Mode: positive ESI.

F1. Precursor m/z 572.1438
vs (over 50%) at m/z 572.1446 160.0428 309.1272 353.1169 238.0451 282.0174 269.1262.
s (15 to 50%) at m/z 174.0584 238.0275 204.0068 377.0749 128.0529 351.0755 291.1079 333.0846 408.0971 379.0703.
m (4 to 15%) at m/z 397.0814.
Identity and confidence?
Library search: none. No confident formula. Retention time: 256 s.

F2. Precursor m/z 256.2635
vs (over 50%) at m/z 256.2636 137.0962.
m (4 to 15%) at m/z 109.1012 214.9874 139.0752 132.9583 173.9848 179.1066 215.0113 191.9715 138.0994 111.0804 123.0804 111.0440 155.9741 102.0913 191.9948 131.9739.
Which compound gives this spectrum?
Ion formula probably C16H34NO+. The call may need more than this one scan. Retention time: 489 s.

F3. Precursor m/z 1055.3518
vs (over 50%) at m/z 353.1169 160.0428 [C6H10NO2S+] 309.1270 174.0585 [C7H12NO2S+].
s (15 to 50%) at m/z 128.0529 [C6H10NS+].
m (4 to 15%) at m/z 217.0642 263.1219 [C14H19N2OS+] 354.1195 177.1024 [C10H13N2O+] 114.0373 [C5H8NS+] 136.0758 [C8H10NO+] 146.0636 [C6H12NOS+].
Which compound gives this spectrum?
Ion formula probably C52H59N6O14S2+. This ion alone may not settle the call. Retention time: 257 s.

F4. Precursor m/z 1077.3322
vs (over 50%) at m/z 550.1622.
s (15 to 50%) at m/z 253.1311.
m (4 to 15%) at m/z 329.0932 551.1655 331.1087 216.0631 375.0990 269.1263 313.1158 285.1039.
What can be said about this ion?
Ion formula probably C52H58N6NaO14S2+. This ion alone may not settle the call. Much of the strong signal is not assigned to this ion. Retention time: 257 s.

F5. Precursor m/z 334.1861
vs (over 50%) at m/z 113.0598 [C6H9O2+] 101.0598 [C5H9O2+] 131.0704 [C6H11O3+] 109.0650 [C7H9O+] 123.0805 [C8H11O+].
s (15 to 50%) at m/z 111.0806 [C7H11O+] 115.0755 [C6H11O2+] 169.0859 [C9H13O3+] 149.0601 [C9H9O2+] 111.0441 [C6H7O2+] 137.0961 [C9H13O+] 171.1015 [C9H15O3+] 155.1066 [C9H15O2+].
m (4 to 15%) at m/z 125.0597 [C7H9O2+] 139.0752 [C8H11O2+] 293.1364 121.0649 [C8H9O+] 127.0754 [C7H11O2+].
Annotation?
Ion C15H28NO7+, likely [M+NH4]+ of C15H24O7; structure open. Retention time: 263 s.

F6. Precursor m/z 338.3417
vs (over 50%) at m/z 338.3418 [precursor].
s (15 to 50%) at m/z 321.3151 [C22H41O+] 303.3044 [C22H39+] 149.1326 [C11H17+] 109.1014 [C8H13+] 121.1012 [C9H13+] 135.1168 [C10H15+] 111.0804 [C7H11O+] 114.0912 [C6H12NO+] 209.0784 111.1167 [C8H15+].
m (4 to 15%) at m/z 163.1481 [C12H19+] 314.2405 107.0854 [C8H11+] 128.1070 [C7H14NO+] 123.1167 [C9H15+] 298.3106 [C19H40NO+] 100.0756 [C5H10NO+].
Annotation?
A weak lead: FA 22:1 amide, C22H43NO, [M+H]+. Retention time: 511 s.

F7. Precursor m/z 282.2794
vs (over 50%) at m/z 282.2793 [precursor].
s (15 to 50%) at m/z 247.2422 [C18H31+] 135.1169 [C10H15+] 265.2527 [C18H33O+] 121.1012 [C9H13+] 109.1013 [C8H13+] 149.1326 [C11H17+] 111.1169 [C8H15+] 114.0915 [C6H12NO+] 107.0856 [C8H11+].
m (4 to 15%) at m/z 100.0757 [C5H10NO+] 111.0805 [C7H11O+] 123.1169 [C9H15+] 128.1071 [C7H14NO+] 163.1480 125.0962 [C8H13O+] 123.0805 [C8H11O+] 142.1227 [C8H16NO+].
Best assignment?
A weak lead: FA 18:1 amide, C18H35NO, [M+H]+. Retention time: 493 s.

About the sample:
Source: Mus musculus
MS platform: Q Exactive
Sample: method: Q Exactive, C18 reverse phase, ESI positive, data-dependent MS/MS; extract: methanol-water (1:1), C18 fractions; material: primary neuronal culture
Dataset: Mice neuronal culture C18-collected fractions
Keywords: Mice neuronal cultures
